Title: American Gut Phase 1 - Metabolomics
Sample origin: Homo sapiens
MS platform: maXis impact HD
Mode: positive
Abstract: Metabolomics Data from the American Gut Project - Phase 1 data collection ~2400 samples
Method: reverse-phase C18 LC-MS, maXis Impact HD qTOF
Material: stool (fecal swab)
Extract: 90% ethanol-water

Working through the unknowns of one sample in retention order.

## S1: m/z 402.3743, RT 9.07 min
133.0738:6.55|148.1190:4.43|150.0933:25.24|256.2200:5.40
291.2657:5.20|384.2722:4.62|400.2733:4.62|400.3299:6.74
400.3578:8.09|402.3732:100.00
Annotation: Best ion formula, uncertain: C27H48NO+. This scan alone may not settle the call.

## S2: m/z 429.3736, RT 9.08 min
95.0855:7.80 C7H11+|163.1110:9.78 C11H15O+|165.0902:44.60 C10H13O2+|166.0943:13.81
177.0899:8.11 C11H13O2+|191.1073:9.78 C12H15O2+|219.1364:6.96|427.2982:12.78
427.3587:9.96|429.3735:100.00 precursor
Annotation: Best ion formula, uncertain: C29H49O2+.

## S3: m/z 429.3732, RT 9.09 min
149.0948:3.67|163.1102:5.91|165.0904:37.40 C10H13O2+|166.0923:4.28
177.0901:5.29 C11H13O2+|191.1085:5.40|205.1226:6.37 C13H17O2+|219.1391:4.68
427.3002:4.15|429.3734:100.00 precursor
Annotation: Ion formula C29H49O2+; adduct and structure open. This scan alone may not settle the call.

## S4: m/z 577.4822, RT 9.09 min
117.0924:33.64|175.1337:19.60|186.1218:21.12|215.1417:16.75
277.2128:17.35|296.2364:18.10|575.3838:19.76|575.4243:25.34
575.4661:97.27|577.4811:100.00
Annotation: Best ion formula, uncertain: C36H65O5+.

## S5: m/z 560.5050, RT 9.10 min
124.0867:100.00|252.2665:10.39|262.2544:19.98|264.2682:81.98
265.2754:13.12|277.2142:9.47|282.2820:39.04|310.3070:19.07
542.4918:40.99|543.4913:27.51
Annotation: Best ion formula, uncertain: C36H66NO3+. This scan alone may not settle the call.

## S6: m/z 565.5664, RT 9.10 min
117.0918:5.33|281.2939:11.48 C18H37N2+|282.2789:92.33 C18H36NO+|283.2844:16.77
299.3048:17.93 C18H39N2O+|309.3274:11.76|310.3096:88.09 C20H40NO+|311.3146:14.47
327.3360:14.37 C20H43N2O+|565.5654:100.00 precursor
Annotation: Likely N-[2-(hexadecanoylamino)ethyl]octadecanamide, CCCCCCCCCCCCCCCCCC(=O)NCCNC(=O)CCCCCCCCCCCCCCC or a close isomer (C36H72N2O2, [M+H]+).
Structure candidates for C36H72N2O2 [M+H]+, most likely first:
  N-[2-(hexadecanoylamino)ethyl]octadecanamide, CCCCCCCCCCCCCCCCCC(=O)NCCNC(=O)CCCCCCCCCCCCCCC, p=0.72
  something else, p=0.28

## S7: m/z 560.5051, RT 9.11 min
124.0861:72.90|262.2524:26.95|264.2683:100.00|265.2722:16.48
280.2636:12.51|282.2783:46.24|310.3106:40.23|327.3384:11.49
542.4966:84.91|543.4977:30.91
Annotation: Best ion formula, uncertain: C36H66NO3+.

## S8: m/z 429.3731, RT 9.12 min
137.0963:4.40 C9H13O+|163.1117:7.59 C11H15O+|165.0916:44.34 C10H13O2+|167.0715:3.19
177.0911:5.55 C11H13O2+|191.1072:3.81 C12H15O2+|205.1211:5.62 C13H17O2+|427.3060:5.58
427.3549:3.30|429.3719:100.00 precursor
Annotation: Ion formula C29H49O2+; adduct and structure open. This scan alone may not settle the call.

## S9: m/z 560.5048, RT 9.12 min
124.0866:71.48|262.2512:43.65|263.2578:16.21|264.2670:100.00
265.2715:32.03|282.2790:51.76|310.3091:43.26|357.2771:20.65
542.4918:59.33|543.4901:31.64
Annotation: Ion formula C36H66NO3+; adduct and structure open.

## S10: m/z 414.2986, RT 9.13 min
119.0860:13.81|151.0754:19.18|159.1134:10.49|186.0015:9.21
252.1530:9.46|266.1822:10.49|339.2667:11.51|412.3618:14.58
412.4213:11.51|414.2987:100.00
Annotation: Ion formula C26H40NO3+; adduct and structure open. This scan alone may not settle the call.

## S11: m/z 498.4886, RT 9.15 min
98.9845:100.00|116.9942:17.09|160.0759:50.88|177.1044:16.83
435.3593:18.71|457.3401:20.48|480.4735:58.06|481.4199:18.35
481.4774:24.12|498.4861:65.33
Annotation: Ion formula C31H64NO3+; adduct and structure open. This scan alone may not settle the call. Much of the strong signal is not assigned to this ion.

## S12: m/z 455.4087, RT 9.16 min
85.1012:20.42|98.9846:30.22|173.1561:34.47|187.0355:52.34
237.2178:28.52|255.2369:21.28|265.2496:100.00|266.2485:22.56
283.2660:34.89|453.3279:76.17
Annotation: Ion formula C28H55O4+; adduct and structure open. This scan alone may not settle the call. Much of the strong signal is not assigned to this ion.

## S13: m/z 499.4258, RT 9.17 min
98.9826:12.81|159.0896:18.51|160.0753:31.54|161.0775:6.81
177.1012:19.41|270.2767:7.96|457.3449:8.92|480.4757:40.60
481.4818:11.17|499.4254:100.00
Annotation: Ion formula C32H55N2O2+; adduct and structure open.

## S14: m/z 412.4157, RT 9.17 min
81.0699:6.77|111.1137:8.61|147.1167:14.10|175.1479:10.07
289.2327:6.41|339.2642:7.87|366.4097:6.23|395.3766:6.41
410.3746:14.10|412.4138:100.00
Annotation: Best ion formula, uncertain: C26H54NO2+. This scan alone may not settle the call.

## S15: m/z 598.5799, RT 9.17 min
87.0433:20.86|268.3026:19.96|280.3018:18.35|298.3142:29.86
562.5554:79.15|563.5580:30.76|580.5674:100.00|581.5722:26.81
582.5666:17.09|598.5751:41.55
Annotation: Precursor loses H2O to 580.5674. By mass alone: 87.0433 C4H7O2+. Formula: undetermined. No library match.

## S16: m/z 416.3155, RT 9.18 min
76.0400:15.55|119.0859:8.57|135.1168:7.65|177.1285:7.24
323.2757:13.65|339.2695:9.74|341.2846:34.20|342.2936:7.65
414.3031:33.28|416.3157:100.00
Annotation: Ion formula C26H42NO3+; adduct and structure open.

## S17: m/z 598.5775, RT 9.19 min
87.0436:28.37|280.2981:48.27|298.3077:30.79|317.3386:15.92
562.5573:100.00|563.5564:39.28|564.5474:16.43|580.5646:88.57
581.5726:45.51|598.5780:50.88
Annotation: Ion formula C37H76NO4+; adduct and structure open.

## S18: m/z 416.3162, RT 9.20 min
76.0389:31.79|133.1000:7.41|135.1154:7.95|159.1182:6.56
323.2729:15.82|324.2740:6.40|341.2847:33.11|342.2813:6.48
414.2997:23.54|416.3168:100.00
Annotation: Ion formula C26H42NO3+; adduct and structure open.

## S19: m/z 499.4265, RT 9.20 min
130.0637:7.65|159.0918:55.96 C10H11N2+|160.0752:77.15 C10H10NO+|161.0804:8.14
177.1025:36.67 C10H13N2O+|178.1076:9.93|480.4820:13.02|481.4136:10.42 C32H53N2O+
481.4771:11.23|499.4241:100.00 precursor
Annotation: [M+H]+ of C32H54N2O2; a weak lead is N-behenoyl-5-hydroxytryptamide, CCCCCCCCCCCCCCCCCCCCCC(=O)NCCc1c[nH]c2ccc(O)cc12 or something close to it. Likely class: Indoles and derivatives. This scan alone may not settle the call.
Structure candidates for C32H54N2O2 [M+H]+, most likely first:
  N-behenoyl-5-hydroxytryptamide, CCCCCCCCCCCCCCCCCCCCCC(=O)NCCc1c[nH]c2ccc(O)cc12, p=0.39
  something else, p=0.61

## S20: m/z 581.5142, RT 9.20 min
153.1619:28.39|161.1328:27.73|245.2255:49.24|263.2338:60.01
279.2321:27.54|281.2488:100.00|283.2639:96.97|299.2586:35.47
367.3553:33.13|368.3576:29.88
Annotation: Best ion formula, uncertain: C36H69O5+.

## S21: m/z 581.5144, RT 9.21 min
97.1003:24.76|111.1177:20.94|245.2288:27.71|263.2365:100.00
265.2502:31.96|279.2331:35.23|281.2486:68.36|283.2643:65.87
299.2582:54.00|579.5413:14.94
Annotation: Ion formula C36H69O5+; adduct and structure open. This scan alone may not settle the call.

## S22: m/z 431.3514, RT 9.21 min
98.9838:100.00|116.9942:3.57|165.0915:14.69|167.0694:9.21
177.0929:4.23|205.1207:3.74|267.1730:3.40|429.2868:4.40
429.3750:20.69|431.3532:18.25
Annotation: Best ion formula, uncertain: C28H47O3+. This scan alone may not settle the call. Much of the strong signal is not assigned to this ion.

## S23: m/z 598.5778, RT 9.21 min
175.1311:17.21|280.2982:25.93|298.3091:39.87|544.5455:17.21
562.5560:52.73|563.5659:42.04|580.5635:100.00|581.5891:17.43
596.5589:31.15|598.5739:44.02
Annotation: Best ion formula, uncertain: C37H76NO4+.

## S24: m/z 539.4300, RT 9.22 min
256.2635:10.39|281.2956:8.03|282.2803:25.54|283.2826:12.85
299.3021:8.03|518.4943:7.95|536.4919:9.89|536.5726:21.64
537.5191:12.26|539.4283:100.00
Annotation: Best ion formula, uncertain: C32H59O6+. The call may need more than this one scan.

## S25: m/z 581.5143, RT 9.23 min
83.0858:28.69 C6H11+|95.0848:25.22 C7H11+|263.2370:93.85 C18H31O+|265.2540:37.52
279.2302:56.35|281.2469:100.00 C18H33O2+|283.2622:60.55 C18H35O2+|284.2694:26.12
297.2446:29.32|299.2551:55.08
Annotation: [M+H]+ of C36H68O5; a weak lead is 12-[(Z,12R)-12-hydroxyoctadec-9-enoyl]oxyoctadecanoic acid, CCCCCCC(O)CC=CCCCCCCCC(=O)OC(CCCCCC)CCCCCCCCCCC(=O)O or something close to it.
Structure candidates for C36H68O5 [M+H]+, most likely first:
  12-[(Z,12R)-12-hydroxyoctadec-9-enoyl]oxyoctadecanoic acid, CCCCCCC(O)CC=CCCCCCCCC(=O)OC(CCCCCC)CCCCCCCCCCC(=O)O, p=0.23
  something else, p=0.77

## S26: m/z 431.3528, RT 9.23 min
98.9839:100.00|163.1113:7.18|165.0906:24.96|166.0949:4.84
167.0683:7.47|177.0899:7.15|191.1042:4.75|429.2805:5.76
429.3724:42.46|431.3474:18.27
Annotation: Best ion formula, uncertain: C28H47O3+. This scan alone may not settle the call. Much of the strong signal is not assigned to this ion.

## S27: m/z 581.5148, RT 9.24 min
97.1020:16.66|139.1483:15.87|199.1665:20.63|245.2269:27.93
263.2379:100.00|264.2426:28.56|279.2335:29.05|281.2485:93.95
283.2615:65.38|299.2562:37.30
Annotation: Ion formula C36H69O5+; adduct and structure open. This scan alone may not settle the call.

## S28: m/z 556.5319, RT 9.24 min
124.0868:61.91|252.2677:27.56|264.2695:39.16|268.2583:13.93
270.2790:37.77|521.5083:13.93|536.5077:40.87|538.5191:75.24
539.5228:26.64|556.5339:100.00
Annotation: Precursor loses H2O to 538.5191. By mass alone: 124.0868 C6H10N3+. Formula: undetermined. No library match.

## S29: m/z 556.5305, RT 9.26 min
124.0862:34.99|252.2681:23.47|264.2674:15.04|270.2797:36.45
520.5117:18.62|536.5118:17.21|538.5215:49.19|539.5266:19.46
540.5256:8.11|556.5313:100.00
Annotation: Ion formula C34H70NO4+; adduct and structure open. This scan alone may not settle the call.

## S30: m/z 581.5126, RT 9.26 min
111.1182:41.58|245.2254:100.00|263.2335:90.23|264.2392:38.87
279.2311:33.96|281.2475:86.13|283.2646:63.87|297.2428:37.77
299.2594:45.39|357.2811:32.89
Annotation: Best ion formula, uncertain: C36H69O5+.
